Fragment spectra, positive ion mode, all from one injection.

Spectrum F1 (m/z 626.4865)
133.0855,1
283.2626,100 C18H35O2+
284.2658,21
285.2668,2
327.2905,1
415.3390,2
609.4540,19 C32H65O10+
610.4594,6
611.4603,2
626.4807,17 C32H68NO10+ (precursor)
What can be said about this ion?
[M+NH4]+ of C32H64O10; probably CCCCCCCCCCCCCCCC(=O)OCCOCCOCCOCCOCCOCCOCCOCCO or a near isomer. RT = 1873 s.
Chance of each structure for C32H64O10 [M+NH4]+: CCCCCCCCCCCCCCCC(=O)OCCOCCOCCOCCOCCOCCOCCOCCO: 0.73 | none of these: 0.27

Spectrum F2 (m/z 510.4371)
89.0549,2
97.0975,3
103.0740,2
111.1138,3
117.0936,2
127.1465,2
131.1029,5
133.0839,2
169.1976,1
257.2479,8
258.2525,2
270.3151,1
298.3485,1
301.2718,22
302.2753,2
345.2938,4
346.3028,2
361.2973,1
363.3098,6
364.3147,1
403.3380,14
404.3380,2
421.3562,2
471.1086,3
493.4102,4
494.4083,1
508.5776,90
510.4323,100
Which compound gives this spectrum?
Ion formula probably C27H60NO7+. A better scan would help confirm this. RT = 1919 s

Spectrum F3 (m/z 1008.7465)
89.0587,1 C4H9O2+
111.1152,1
113.0583,1 C6H9O2+
117.0893,4
131.0673,1
133.0843,16 C6H13O3+
134.0871,1
135.0971,1
177.1137,1
313.3167,1
357.3317,1
991.7050,4 C50H103O18+
992.7094,3 C49H102NO18+
993.7042,1
1008.7379,100 C50H106NO18+ (precursor)
Identity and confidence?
Ion C50H106NO18+, likely [M+NH4]+ of C50H102O18; structure open. RT = 1939 s.
Chance of each structure for C50H102O18 [M+NH4]+: CCCCCCCCCCCCCCCCOCCOCCOCCOCCOCCOCCOCCOCCOCCOCCOCCOCCOCCOCCOCCOCCOCCO: 0.52 | none of these: 0.48

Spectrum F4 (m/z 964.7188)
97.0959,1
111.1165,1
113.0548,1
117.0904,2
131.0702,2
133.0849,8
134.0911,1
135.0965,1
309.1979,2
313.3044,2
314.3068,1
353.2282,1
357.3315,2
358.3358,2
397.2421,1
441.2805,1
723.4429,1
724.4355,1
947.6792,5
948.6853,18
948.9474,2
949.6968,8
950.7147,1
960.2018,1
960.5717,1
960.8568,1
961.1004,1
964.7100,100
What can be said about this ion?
Small ions: 131.0702 C6H11O3+, 111.1165 C8H15+. RT = 1942 s

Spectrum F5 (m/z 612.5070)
97.1001,1
111.1128,1
117.0904,2 C6H13O2+
133.0884,1
257.2471,1 C16H33O2+
279.1819,2
301.2711,20 C18H37O3+
302.2769,4
339.3217,1
345.2989,1
363.3101,1
371.2356,1
389.3210,2
407.3354,2 C22H47O6+
415.2535,1
447.3635,3
448.3622,1
465.3741,1
595.4731,1 C32H67O9+
612.5013,100 C32H70NO9+ (precursor)
What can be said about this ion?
Ion formula probably C32H70NO9+. RT = 1952 s

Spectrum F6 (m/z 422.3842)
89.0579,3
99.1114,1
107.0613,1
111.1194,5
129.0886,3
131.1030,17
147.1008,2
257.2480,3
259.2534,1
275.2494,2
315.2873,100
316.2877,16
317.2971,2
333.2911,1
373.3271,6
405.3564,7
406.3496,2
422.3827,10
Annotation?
Ion C23H52NO5+, likely [M+NH4]+ of C23H48O5; structure open. Some main peaks are unassigned, so the spectrum may be mixed. RT = 1953 s

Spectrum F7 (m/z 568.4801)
97.1014,1 C7H13+
111.1150,2
117.0884,1
131.1058,3 C7H15O2+
133.0843,1
169.1947,1 C12H25+
257.2455,4 C16H33O2+
258.2503,1
301.2716,13 C18H37O3+
302.2721,2
345.2977,4
363.3083,4 C20H43O5+
364.3225,1
371.2256,1
403.3417,9
404.3434,2
421.3510,2 C23H49O6+
422.3572,1
461.3781,1
551.4594,1
552.4518,1
566.6066,1
568.4779,100 C30H66NO8+ (precursor)
Annotation?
Ion C30H66NO8+, likely [M+NH4]+ of C30H62O8; structure open. RT = 1965 s

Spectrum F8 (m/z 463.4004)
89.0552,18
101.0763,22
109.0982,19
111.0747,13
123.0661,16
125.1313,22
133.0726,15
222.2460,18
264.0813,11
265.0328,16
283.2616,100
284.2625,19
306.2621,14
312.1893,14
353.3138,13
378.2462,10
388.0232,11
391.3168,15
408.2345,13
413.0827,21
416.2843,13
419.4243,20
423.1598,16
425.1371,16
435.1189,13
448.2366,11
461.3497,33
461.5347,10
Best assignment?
The ion is C26H55O6+. Another ion of the same compound would help confirm this. Some main peaks are unassigned, so the spectrum may be mixed. RT = 1989 s

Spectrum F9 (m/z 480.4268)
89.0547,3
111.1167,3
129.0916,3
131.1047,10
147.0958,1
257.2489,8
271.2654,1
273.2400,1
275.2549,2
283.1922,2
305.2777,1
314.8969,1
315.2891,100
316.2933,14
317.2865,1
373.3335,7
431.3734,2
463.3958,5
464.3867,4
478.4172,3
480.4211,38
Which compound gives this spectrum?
Ion formula probably C26H58NO6+. Some main peaks are unassigned, so the spectrum may be mixed. RT = 2005 s

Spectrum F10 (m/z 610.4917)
283.2617,31 C18H35O2+
284.2638,6
311.2930,100 C20H39O2+
312.2962,25
313.2984,3
355.3163,1
593.4609,14 C32H65O9+
594.4633,5
595.4638,2
610.4876,24 C32H68NO9+ (precursor)
Annotation?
Tentatively CCCCCCCCCCCCCCCCCC(=O)OCCOCCOCCOCCOCCOCCOCCO or a related isomer (C32H64O9, [M+NH4]+). RT = 2006 s.
Chance of each structure for C32H64O9 [M+NH4]+: CCCCCCCCCCCCCCCCCC(=O)OCCOCCOCCOCCOCCOCCOCCO: 0.69 | CCCCCCCCCCCCCCCC(=O)OCCOCCOCCOCCOCCOCCOCCOCC: 0.03 | none of these: 0.28

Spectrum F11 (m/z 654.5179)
283.2643,4
309.2804,2
311.1412,1
311.2923,100 C20H39O2+
312.2988,22
313.2943,4
355.3133,1
399.3463,1
443.3698,3
637.4838,20 C34H69O10+
638.4870,8
639.4989,3
640.4971,1
654.5116,22 C34H72NO10+ (precursor)
Annotation?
[M+NH4]+ of C34H68O10; probably CCCCCCCCCCCCCCCCCC(=O)OCCOCCOCCOCCOCCOCCOCCOCCO or a near isomer. RT = 2006 s.
Chance of each structure for C34H68O10 [M+NH4]+: CCCCCCCCCCCCCCCCCC(=O)OCCOCCOCCOCCOCCOCCOCCOCCO: 0.71 | none of these: 0.29

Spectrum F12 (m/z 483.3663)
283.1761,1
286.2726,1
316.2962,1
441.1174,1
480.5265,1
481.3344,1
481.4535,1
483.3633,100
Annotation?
Ion formula probably C26H52NaO6+. Another ion of the same compound would help confirm this. RT = 2013 s

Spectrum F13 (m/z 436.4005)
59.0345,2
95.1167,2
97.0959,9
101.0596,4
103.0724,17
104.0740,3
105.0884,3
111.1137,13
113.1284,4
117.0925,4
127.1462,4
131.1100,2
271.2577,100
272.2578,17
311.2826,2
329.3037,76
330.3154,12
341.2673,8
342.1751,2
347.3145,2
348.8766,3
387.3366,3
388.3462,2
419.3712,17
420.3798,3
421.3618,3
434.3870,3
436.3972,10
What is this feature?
Ion formula probably C24H54NO5+. Some main peaks are unassigned, so the spectrum may be mixed. RT = 2033 s

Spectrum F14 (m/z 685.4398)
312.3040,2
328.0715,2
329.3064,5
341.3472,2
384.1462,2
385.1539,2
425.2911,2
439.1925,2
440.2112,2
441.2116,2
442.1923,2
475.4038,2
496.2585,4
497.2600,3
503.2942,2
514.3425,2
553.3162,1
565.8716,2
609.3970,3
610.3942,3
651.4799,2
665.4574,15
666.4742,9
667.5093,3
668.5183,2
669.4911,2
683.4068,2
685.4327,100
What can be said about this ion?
Ion formula probably C42H63NaO4P+. Another ion of the same compound would help confirm this. RT = 2043 s

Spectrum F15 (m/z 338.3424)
91.0502,2
93.0668,2
95.0814,9
97.0668,5
100.0745,8 C5H10NO+
102.0859,2
105.0593,1
107.0996,2
108.1069,2
109.0988,7
111.1122,4
112.1105,2 C7H14N+
114.0933,4
121.1041,3
125.0955,3 C8H13O+
135.1170,1
137.1322,1
142.1239,2
265.2459,1
268.2653,4
269.2590,2
282.2740,6
296.3126,1
303.3008,29
304.3049,8
321.3130,55 C22H41O+
322.3206,11
338.3414,100 C22H44NO+ (precursor)
Best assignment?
Probably FA 22:1 amide, C22H43NO, as [M+H]+. RT = 2054 s

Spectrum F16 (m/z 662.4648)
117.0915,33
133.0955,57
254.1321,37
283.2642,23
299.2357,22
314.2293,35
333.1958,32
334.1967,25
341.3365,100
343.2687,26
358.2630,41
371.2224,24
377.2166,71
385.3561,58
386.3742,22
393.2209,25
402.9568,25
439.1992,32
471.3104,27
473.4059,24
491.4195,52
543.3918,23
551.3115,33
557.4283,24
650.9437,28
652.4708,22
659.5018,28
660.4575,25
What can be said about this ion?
Small ions: 133.0955 C5H13N2O2+, 117.0915 C6H13O2+. RT = 2074 s

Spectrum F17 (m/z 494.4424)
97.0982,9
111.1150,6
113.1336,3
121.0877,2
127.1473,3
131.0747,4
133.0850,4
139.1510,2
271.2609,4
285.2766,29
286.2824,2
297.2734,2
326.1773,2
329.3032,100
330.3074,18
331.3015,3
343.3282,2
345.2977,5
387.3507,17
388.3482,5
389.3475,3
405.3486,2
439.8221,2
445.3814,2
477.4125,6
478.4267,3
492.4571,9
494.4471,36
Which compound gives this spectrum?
Formula candidates: C31H57N3Na+ (32% of fragment height). RT = 2079 s

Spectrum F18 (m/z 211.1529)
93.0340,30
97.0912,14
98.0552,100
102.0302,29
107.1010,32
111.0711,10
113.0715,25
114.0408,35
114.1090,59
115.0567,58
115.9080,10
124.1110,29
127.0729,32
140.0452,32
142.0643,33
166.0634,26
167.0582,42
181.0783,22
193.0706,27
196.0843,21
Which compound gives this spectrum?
Small ions: 124.1110 C8H14N+. RT = 2413 s

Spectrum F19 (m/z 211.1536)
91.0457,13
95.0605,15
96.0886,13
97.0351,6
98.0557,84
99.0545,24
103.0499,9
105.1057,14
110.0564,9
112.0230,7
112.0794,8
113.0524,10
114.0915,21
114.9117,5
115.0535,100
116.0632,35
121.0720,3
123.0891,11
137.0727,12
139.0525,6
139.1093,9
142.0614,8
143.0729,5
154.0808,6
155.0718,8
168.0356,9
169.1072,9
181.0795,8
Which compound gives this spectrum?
Small ions: 114.0915 C6H12NO+, 99.0545 C4H7N2O+, 95.0605 C5H7N2+. RT = 2449 s

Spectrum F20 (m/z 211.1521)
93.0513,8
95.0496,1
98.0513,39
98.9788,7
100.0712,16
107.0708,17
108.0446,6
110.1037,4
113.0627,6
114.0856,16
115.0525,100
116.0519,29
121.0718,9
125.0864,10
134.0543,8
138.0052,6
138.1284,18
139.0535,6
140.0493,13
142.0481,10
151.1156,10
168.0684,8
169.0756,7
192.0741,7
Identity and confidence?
No annotation. RT = 2459 s

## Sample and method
Species: Paracoccus homiensis
Instrument: micrOTOF-Q II
Study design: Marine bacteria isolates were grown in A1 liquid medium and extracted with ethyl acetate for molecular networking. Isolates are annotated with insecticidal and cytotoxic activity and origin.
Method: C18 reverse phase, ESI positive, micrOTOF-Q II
Medium: A1 liquid medium
Extract: ethyl acetate
Insecticidal activity class: C
Material: bacterial culture extract
Title: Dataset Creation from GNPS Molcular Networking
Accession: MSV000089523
